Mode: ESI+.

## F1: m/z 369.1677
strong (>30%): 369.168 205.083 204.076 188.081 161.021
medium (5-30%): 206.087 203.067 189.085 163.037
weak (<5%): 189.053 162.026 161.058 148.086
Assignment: Ion C20H26NaO5+, likely [M+Na]+ of C20H26O5; structure open. Confidence 0.85. RT = 4.6 min

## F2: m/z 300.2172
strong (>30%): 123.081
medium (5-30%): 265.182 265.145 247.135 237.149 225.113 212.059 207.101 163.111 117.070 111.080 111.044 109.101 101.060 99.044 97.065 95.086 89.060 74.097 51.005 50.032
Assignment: Ion formula probably C16H30NO4+. Confidence 0.68. RT = 4.4 min

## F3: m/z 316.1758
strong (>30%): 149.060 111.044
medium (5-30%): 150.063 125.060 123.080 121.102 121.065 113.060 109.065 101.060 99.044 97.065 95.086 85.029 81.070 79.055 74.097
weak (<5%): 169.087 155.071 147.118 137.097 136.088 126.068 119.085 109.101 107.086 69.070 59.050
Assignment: Ion C15H26NO6+, likely [M+NH4]+ of C15H22O6; structure open. Confidence 0.71. RT = 4.4 min

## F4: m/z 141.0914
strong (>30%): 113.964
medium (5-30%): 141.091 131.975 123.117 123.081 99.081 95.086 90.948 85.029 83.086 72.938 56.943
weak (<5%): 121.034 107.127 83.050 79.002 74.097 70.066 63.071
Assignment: Fragment formulas: 99.081 C6H11O+, 95.086 C7H11+, 85.029 C4H5O2+, 83.086 C6H11+. Ion C8H13O2+, likely [M+H]+ of C8H12O2; structure open. Some main peaks are unassigned, so the spectrum may be mixed. RT = 4.3 min

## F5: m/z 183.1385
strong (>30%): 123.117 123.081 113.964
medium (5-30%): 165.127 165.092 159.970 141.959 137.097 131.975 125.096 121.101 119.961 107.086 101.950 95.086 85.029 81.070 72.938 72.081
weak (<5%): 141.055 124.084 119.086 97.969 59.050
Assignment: Ion C11H19O2+, likely [M+H]+ of C11H18O2; structure open. Some main peaks are unassigned, so the spectrum may be mixed. RT = 4.5 min

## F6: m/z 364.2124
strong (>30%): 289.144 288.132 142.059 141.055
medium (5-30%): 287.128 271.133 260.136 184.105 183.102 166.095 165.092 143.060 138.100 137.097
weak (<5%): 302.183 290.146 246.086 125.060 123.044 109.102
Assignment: Assigned ions: 289.144 C17H21O4+, 183.102 C10H15O3+, 165.092 C10H13O2+, 141.055 C7H9O3+. Ion C20H30NO5+, likely [M+NH4]+ of C20H26O5; structure open. Confidence 0.71. RT = 4.6 min

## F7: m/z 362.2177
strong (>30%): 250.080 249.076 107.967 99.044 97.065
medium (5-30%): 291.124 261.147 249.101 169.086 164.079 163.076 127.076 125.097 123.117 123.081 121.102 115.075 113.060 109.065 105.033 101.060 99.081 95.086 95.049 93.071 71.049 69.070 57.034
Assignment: The ion is C17H32NO7+. This scan alone may not settle the call. Some main peaks are unassigned, so the spectrum may be mixed. RT = 4.4 min

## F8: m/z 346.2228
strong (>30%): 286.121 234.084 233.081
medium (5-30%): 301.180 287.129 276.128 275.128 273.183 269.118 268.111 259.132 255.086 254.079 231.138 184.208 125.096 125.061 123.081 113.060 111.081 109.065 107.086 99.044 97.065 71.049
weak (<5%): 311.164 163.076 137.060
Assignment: The ion is C17H32NO6+. This scan alone may not settle the call. Some main peaks are unassigned, so the spectrum may be mixed. RT = 4.4 min

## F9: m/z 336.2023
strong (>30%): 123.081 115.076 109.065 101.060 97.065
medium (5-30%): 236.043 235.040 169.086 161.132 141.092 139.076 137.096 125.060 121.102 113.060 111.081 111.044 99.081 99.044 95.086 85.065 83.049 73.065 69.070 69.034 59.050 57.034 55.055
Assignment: Ion C15H30NO7+, likely [M+NH4]+ of C15H26O7; structure open. Confidence 0.87. RT = 4.3 min

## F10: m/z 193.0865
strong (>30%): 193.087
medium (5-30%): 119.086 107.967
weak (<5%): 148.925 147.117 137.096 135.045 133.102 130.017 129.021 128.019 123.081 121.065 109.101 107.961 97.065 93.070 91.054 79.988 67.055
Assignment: Ion formula probably C11H13O3+. This scan alone may not settle the call. Confidence 0.75. RT = 4.5 min.
Structure candidates for C11H12O3 [M+H]+, most likely first: Ethyl benzoylacetate, CCOC(=O)CC(=O)c1ccccc1: 0.07; [(E)-4-hydroxybut-2-enyl] benzoate, O=C(OCC=CCO)c1ccccc1: 0.04; something else: 0.89

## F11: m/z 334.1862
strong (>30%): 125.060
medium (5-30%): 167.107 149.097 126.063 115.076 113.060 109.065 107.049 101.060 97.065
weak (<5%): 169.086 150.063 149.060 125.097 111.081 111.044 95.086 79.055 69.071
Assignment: Ion C15H28NO7+, likely [M+NH4]+ of C15H24O7; structure open. Confidence 0.87. RT = 4.5 min

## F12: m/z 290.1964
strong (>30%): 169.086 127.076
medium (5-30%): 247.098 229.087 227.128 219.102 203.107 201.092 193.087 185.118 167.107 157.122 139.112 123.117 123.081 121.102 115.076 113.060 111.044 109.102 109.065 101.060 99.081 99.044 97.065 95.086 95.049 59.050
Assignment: Ion C14H28NO5+, likely [M+NH4]+ of C14H24O5; structure open. Confidence 0.88. RT = 4.3 min

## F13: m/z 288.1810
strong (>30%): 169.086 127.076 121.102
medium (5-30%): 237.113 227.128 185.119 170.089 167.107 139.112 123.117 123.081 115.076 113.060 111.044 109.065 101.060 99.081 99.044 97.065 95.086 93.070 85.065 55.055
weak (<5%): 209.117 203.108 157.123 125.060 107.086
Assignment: Ion C14H26NO5+, likely [M+NH4]+ of C14H22O5; structure open. Confidence 0.76. RT = 4.5 min

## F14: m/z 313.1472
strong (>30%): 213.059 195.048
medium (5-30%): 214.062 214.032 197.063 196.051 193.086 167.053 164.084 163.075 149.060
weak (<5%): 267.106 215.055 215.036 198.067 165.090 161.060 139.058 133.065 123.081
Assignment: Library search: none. Candidate ion formulas, none certain: C16H25O4S+, score 0.61. Top candidate: [M+H]+ of C16H24O4S. Assuming C16H25O4S+: assigned ions: 213.059 C10H13O3S+, 197.063 C10H13O2S+, 195.048 C10H11O2S+, 193.086 C11H13O3+, 163.075 C10H11O2+, 149.060 C9H9O2+. RT = 4.3 min

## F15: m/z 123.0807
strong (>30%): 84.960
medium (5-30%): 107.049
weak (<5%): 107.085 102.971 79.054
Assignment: Ion C8H11O+, likely [M+H]+ of C8H10O; structure open. Some main peaks are unassigned, so the spectrum may be mixed. RT = 4.5 min

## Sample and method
Organism: Homo sapiens
Mass spectrometer: Q Exactive
Preparation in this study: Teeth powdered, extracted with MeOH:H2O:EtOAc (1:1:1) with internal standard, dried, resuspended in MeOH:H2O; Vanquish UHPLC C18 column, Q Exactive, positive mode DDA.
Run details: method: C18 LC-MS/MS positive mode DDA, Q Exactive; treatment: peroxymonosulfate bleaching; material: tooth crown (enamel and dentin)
Project: phase 3 300 human teeth samples
MassIVE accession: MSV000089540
